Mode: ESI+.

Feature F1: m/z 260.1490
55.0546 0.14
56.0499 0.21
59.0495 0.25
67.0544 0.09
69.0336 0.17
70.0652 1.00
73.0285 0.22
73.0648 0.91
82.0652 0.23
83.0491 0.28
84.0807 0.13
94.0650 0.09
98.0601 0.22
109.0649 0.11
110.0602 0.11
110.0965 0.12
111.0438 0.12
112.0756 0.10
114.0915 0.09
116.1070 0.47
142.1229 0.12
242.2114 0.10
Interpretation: Best ion formula, uncertain: C12H22NO5+. Eluted at 90 s.
Assigned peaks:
  142.1229 C8H16NO+
  116.1070 C6H14NO+
  114.0915 C6H12NO+
  112.0756 C6H10NO+
  111.0438 C6H7O2+
  110.0965 C7H12N+
  110.0602 C6H8NO+
  109.0649 C7H9O+
  98.0601 C5H8NO+
  94.0650 C6H8N+
  84.0807 C5H10N+
  83.0491 C5H7O+
  82.0652 C5H8N+
  73.0648 C4H9O+
  73.0285 C3H5O2+
  70.0652 C4H8N+
  69.0336 C4H5O+
  67.0544 C5H7+
  59.0495 C3H7O+
  56.0499 C3H6N+
  55.0546 C4H7+

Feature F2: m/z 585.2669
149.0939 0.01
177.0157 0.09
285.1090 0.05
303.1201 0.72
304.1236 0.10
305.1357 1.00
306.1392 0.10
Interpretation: Tentative formulas, best first: C30H42NaO10+ (score 0.52, explains 100%). The first would be C30H42O10 as [M+Na]+. Assuming C30H42NaO10+: peaks explained: 305.1357 C15H22NaO5+, 303.1201 C15H20NaO5+, 285.1090 C15H18NaO4+, 177.0157 C7H6NaO4+. Eluted at 104 s.

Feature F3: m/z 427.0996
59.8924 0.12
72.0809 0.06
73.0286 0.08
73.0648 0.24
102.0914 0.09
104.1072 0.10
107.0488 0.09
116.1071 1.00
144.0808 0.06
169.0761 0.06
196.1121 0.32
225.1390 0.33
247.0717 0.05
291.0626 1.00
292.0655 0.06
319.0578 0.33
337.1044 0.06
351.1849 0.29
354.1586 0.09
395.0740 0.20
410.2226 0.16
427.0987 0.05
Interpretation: Precursor loses CH4O to 395.0740. By mass alone: 144.0808 C10H10N+, 116.1071 C6H14NO+, 104.1072 C5H14NO+, 102.0914 C5H12NO+, 73.0648 C4H9O+, 73.0286 C3H5O2+, 72.0809 C4H10N+. Eluted at 130 s.

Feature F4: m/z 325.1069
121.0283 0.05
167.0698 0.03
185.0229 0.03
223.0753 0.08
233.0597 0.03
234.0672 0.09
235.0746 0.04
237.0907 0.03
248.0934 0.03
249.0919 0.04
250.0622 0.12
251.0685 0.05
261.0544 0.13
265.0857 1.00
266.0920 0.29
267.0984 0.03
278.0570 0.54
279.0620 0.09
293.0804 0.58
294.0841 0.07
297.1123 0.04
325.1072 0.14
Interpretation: Likely formula C19H16O5 ([M+H]+, ion C19H17O5+). Eluted at 136 s.
Assigned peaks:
  325.1072 precursor
  293.0804 C18H13O4+ (loss of CH4O)
  278.0570 C17H10O4+•
  265.0857 C17H13O3+ (loss of C2H4O2)
  261.0544 C17H9O3+ (loss of C2H8O2)
  250.0622 C16H10O3+•
  223.0753 C15H11O2+
  121.0283 C7H5O2+

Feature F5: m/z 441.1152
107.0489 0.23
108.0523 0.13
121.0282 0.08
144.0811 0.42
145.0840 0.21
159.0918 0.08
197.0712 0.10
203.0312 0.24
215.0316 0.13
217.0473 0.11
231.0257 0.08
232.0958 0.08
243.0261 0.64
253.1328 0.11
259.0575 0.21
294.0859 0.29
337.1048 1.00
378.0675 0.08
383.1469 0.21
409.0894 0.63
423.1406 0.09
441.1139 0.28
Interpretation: Tentative formulas, best first: C19H17N6O7+ (score 0.16, explains 89%). Precursor loses CH4O to 409.0894. By mass alone: 159.0918 C10H11N2+, 144.0811 C10H10N+. Eluted at 139 s.

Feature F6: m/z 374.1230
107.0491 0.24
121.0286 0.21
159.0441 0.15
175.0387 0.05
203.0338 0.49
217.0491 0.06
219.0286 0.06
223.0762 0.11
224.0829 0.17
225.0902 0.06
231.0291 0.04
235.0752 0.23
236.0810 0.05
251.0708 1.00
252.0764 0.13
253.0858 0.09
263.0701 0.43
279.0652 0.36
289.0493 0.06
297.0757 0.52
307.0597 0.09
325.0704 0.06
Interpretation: Likely metal adduct ion. Eluted at 152 s.

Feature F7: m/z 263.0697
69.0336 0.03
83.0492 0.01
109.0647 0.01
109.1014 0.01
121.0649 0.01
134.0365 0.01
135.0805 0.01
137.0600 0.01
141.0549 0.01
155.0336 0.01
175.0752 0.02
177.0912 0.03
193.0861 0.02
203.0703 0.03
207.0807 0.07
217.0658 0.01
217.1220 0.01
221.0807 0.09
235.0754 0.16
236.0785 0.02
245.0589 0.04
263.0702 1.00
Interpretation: Likely formula C17H10O3 ([M+H]+, ion C17H11O3+). Eluted at 158 s.
Assigned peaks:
  263.0702 precursor
  245.0589 C17H9O2+ (loss of H2O)
  235.0754 C16H11O2+ (loss of CO)
  217.0658 C16H9O+ (loss of CH2O2)
  207.0807 C15H11O+ (loss of C2O2)

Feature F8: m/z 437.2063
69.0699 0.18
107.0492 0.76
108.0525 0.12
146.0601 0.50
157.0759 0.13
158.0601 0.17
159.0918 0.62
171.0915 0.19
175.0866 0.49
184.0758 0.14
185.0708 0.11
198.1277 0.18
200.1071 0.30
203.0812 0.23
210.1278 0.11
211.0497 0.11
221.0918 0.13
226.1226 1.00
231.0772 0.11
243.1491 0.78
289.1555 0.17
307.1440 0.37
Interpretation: [M+H]+ of C25H28N2O5; a weak lead is 9-deoxy-seco-PF1233 B carboxylic acid, C=CC(C)(C)C1(CC(NC(=O)C(O)Cc2ccccc2)C(=O)O)C(=O)Nc2ccccc21 or something close to it. Eluted at 163 s.
Assigned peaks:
  307.1440 C19H19N2O2+
  289.1555 C16H21N2O3+
  243.1491 C15H19N2O+
  231.0772 C12H11N2O3+
  226.1226 C15H16NO+
  221.0918 C11H13N2O3+
  211.0497 C12H7N2O2+
  210.1278 C15H16N+
  203.0812 C11H11N2O2+
  200.1071 C13H14NO+
  198.1277 C14H16N+
  185.0708 C11H9N2O+
  184.0758 C12H10NO+
  175.0866 C10H11N2O+
  171.0915 C11H11N2+
  159.0918 C10H11N2+
  158.0601 C10H8NO+
  157.0759 C10H9N2+
  146.0601 C9H8NO+
  107.0492 C7H7O+
  69.0699 C5H9+
Candidates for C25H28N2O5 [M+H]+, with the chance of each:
  9-deoxy-seco-PF1233 B carboxylic acid, C=CC(C)(C)C1(CC(NC(=O)C(O)Cc2ccccc2)C(=O)O)C(=O)Nc2ccccc21 (20%)
  other (80%)

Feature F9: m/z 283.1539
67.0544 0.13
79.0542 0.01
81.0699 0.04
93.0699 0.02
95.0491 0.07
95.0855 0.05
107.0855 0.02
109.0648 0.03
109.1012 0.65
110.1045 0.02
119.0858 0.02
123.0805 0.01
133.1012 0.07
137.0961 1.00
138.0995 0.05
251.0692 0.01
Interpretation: Likely formula C15H22O5 ([M+H]+, ion C15H23O5+). Eluted at 166 s.
Assigned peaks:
  137.0961 C9H13O+
  133.1012 C10H13+
  109.1012 C8H13+
  95.0855 C7H11+
  95.0491 C6H7O+
  67.0544 C5H7+

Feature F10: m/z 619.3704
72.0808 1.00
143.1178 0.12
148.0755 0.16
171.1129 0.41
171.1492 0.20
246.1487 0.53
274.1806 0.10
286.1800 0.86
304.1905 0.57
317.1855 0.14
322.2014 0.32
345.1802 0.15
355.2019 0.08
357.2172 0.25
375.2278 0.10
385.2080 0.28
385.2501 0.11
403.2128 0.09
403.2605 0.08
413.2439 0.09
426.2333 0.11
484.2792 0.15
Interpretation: Tentative formulas, best first: C32H51N4O8+ (score 0.12, explains 97%). By mass alone: 171.1492 C9H19N2O+, 171.1129 C8H15N2O2+, 143.1178 C7H15N2O+, 72.0808 C4H10N+. Eluted at 169 s.

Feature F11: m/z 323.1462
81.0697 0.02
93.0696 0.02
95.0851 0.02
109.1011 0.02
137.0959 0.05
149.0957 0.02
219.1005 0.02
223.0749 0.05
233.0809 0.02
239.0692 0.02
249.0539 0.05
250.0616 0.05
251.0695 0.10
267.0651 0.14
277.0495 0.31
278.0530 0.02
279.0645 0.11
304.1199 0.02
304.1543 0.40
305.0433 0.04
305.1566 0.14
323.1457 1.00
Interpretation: Best ion formula, uncertain: C15H24NaO6+. This spectrum alone may not be enough to confirm it. Some main peaks are unassigned, so the spectrum may be mixed. Eluted at 172 s.

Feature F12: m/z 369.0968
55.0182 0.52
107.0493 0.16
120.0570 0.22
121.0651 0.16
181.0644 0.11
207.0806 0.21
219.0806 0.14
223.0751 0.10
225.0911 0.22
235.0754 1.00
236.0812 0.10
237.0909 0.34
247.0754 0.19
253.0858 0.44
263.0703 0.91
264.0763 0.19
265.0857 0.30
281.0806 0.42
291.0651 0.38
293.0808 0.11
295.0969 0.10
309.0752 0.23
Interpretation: Likely formula C20H16O7 ([M+H]+, ion C20H17O7+). Eluted at 178 s.
Assigned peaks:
  309.0752 C18H13O5+ (loss of C2H4O2)
  295.0969 C18H15O4+ (loss of C2H2O3)
  293.0808 C18H13O4+ (loss of C2H4O3)
  291.0651 C18H11O4+ (loss of C2H6O3)
  281.0806 C17H13O4+ (loss of C3H4O3)
  265.0857 C17H13O3+
  263.0703 C17H11O3+
  253.0858 C16H13O3+
  247.0754 C17H11O2+
  237.0909 C16H13O2+
  235.0754 C16H11O2+
  225.0911 C15H13O2+
  223.0751 C15H11O2+
  219.0806 C16H11O+
  207.0806 C15H11O+
  181.0644 C13H9O+
  121.0651 C8H9O+
  120.0570 C8H8O+•
  107.0493 C7H7O+
  55.0182 C3H3O+

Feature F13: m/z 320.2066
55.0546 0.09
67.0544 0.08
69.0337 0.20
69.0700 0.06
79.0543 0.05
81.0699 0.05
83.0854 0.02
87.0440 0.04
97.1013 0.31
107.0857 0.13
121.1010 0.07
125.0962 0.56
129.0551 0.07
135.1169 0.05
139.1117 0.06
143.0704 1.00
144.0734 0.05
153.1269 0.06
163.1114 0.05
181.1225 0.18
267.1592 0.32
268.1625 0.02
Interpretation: Best ion formula, uncertain: C15H30NO6+. Eluted at 178 s.
Assigned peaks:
  267.1592 C15H23O4+ (loss of 2 H2O + NH3)
  163.1114 C11H15O+
  153.1269 C10H17O+
  143.0704 C7H11O3+
  139.1117 C9H15O+
  135.1169 C10H15+
  129.0551 C6H9O3+
  125.0962 C8H13O+
  121.1010 C9H13+
  107.0857 C8H11+
  97.1013 C7H13+
  81.0699 C6H9+
  79.0543 C6H7+
  69.0700 C5H9+
  69.0337 C4H5O+
  67.0544 C5H7+
  55.0546 C4H7+

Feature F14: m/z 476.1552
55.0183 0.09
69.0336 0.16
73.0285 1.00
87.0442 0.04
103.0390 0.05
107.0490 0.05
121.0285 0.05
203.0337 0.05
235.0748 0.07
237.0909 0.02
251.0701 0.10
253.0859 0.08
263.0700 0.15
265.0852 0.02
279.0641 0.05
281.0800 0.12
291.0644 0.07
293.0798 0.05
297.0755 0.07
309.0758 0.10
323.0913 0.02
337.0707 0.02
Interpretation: Best ion formula, uncertain: C23H26NO10+. Eluted at 180 s.
Assigned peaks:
  309.0758 C18H13O5+
  297.0755 C17H13O5+
  293.0798 C18H13O4+
  281.0800 C17H13O4+
  279.0641 C17H11O4+
  263.0700 C17H11O3+
  253.0859 C16H13O3+
  251.0701 C16H11O3+
  235.0748 C16H11O2+
  203.0337 C11H7O4+
  121.0285 C7H5O2+
  107.0490 C7H7O+
  103.0390 C4H7O3+
  73.0285 C3H5O2+
  69.0336 C4H5O+
  55.0183 C3H3O+

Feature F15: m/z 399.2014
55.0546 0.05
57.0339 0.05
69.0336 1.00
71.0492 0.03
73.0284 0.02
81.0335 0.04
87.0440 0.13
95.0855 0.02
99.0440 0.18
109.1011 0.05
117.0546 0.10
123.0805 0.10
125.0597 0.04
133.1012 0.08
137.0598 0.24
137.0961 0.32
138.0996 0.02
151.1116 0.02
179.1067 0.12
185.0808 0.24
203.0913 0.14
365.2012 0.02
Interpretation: Tentative formulas, best first: C20H31O8+ (score 0.82, explains 96%). The first would be C20H30O8 as [M+H]+. Assuming C20H31O8+: main product ions: 203.0913 C9H15O5+, 185.0808 C9H13O4+, 179.1067 C11H15O2+, 137.0961 C9H13O+, 137.0598 C8H9O2+, 133.1012 C10H13+, 123.0805 C8H11O+, 117.0546 C5H9O3+, 109.1011 C8H13+, 99.0440 C5H7O2+, 87.0440 C4H7O2+, 81.0335 C5H5O+, 69.0336 C4H5O+, 57.0339 C3H5O+, 55.0546 C4H7+. Eluted at 183 s.

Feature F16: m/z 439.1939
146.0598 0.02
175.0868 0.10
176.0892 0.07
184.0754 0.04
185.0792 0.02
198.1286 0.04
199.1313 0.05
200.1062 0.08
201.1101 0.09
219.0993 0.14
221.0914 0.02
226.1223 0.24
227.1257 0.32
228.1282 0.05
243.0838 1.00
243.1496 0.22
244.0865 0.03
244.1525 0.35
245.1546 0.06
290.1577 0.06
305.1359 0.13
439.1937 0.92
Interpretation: Best ion formula, uncertain: C20H32NaO9+. A better scan would help confirm this. Eluted at 189 s.
Assigned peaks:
  439.1937 precursor
  305.1359 C15H22NaO5+
  243.0838 C9H16NaO6+
  227.1257 C10H20NaO4+
  219.0993 C11H16NaO3+
  201.1101 C8H18NaO4+
  199.1313 C9H20NaO3+

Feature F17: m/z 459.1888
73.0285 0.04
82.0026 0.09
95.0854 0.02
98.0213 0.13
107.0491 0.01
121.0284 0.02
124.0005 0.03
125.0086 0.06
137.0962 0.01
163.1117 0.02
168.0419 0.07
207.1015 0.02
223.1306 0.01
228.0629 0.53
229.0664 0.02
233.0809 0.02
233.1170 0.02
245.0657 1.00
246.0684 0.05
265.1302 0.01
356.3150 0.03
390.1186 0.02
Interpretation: [M+Na]+ of C25H28N2O5; a weak lead is 9-deoxy-seco-PF1233 B carboxylic acid, C=CC(C)(C)C1(CC(NC(=O)C(O)Cc2ccccc2)C(=O)O)C(=O)Nc2ccccc21 or something close to it. This ion alone may not settle the call. Eluted at 194 s.
Assigned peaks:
  245.0657 C11H12NNaO4+•
  228.0629 C11H11NNaO3+
  168.0419 C9H7NNaO+
  98.0213 C2H5NNaO2+
  73.0285 C3H5O2+

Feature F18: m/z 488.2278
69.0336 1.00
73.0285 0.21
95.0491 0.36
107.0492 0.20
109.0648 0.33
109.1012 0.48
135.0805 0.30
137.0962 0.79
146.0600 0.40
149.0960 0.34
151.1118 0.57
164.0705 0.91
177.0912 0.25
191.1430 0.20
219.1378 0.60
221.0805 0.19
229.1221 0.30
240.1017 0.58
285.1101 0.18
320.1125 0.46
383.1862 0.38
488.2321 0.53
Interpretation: Tentative formulas, best first: C26H34NO8+ (score 0.81, explains 100%). Assuming C26H34NO8+: main product ions: 383.1862 C23H27O5+, 320.1125 C16H18NO6+, 240.1017 C15H14NO2+, 229.1221 C15H17O2+, 221.0805 C12H13O4+, 219.1378 C14H19O2+, 191.1430 C13H19O+, 177.0912 C11H13O2+, 164.0705 C9H10NO2+, 151.1118 C10H15O+, 149.0960 C10H13O+, 137.0962 C9H13O+, 135.0805 C9H11O+, 109.1012 C8H13+, 109.0648 C7H9O+, 107.0492 C7H7O+, 95.0491 C6H7O+, 73.0285 C3H5O2+, 69.0336 C4H5O+. Eluted at 196 s.

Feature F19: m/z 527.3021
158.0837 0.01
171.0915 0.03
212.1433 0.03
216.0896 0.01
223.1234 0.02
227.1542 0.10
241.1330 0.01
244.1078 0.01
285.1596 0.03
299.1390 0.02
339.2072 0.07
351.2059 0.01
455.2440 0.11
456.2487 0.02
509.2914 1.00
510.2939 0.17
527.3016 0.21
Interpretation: Best ion formula, uncertain: C32H39N4O3+. Eluted at 197 s.
Assigned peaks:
  527.3016 precursor
  509.2914 C32H37N4O2+ (loss of H2O)
  455.2440 C28H31N4O2+ (loss of C4H8O)
  339.2072 C21H27N2O2+
  227.1542 C15H19N2+

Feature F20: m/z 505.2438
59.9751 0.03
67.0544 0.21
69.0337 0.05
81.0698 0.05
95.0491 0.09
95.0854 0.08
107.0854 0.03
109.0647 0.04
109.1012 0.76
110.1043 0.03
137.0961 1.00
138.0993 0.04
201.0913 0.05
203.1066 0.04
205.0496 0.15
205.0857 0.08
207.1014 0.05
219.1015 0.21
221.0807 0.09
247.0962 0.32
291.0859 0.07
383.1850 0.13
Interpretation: Tentative formulas, best first: C27H37O9+ (score 0.58, explains 95%). The first would be C27H36O9 as [M+H]+. Assuming C27H37O9+: fragment formulas: 383.1850 C23H27O5+, 291.0859 C15H15O6+, 247.0962 C14H15O4+, 221.0807 C12H13O4+, 219.1015 C13H15O3+, 207.1014 C12H15O3+, 205.0857 C12H13O3+, 205.0496 C11H9O4+, 201.0913 C13H13O2+, 137.0961 C9H13O+, 109.1012 C8H13+, 109.0647 C7H9O+, 95.0854 C7H11+, 95.0491 C6H7O+, 81.0698 C6H9+, 69.0337 C4H5O+, 67.0544 C5H7+. Eluted at 199 s.

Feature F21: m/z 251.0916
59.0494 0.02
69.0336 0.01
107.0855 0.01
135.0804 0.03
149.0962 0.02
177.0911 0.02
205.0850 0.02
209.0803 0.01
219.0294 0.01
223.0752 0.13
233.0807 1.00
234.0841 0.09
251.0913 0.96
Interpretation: [M+H]+ of C13H14O5, probably Citrinin, CC1=C2C(=COC(C)C2C)C(=O)C(C(=O)O)=C1O. Eluted at 202 s.
Assigned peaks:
  251.0913 precursor
  233.0807 C13H13O4+ (loss of H2O)
Candidates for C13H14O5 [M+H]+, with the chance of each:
  Citrinin, CC1=C2C(=COC(C)C2C)C(=O)C(C(=O)O)=C1O (81%)
  other (19%)

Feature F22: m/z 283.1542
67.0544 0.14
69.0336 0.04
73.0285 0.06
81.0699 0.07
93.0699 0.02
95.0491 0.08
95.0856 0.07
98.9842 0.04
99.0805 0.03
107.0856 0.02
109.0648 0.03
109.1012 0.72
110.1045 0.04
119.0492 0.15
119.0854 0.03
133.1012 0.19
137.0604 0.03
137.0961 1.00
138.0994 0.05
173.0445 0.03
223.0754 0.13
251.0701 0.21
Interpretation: Likely formula C15H22O5 ([M+H]+, ion C15H23O5+). Eluted at 202 s.
Assigned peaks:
  137.0961 C9H13O+
  133.1012 C10H13+
  119.0492 C8H7O+
  109.1012 C8H13+
  95.0856 C7H11+
  95.0491 C6H7O+
  81.0699 C6H9+
  73.0285 C3H5O2+
  67.0544 C5H7+

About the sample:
Organism: Aspergillus sp.
Mass spectrometer: LTQ Orbitrap XL
This injection: strain: MEXU 27854; genome: JAGMTT000000000
Title: Acapulco Bay Aspergillus sp ACA9 for publication
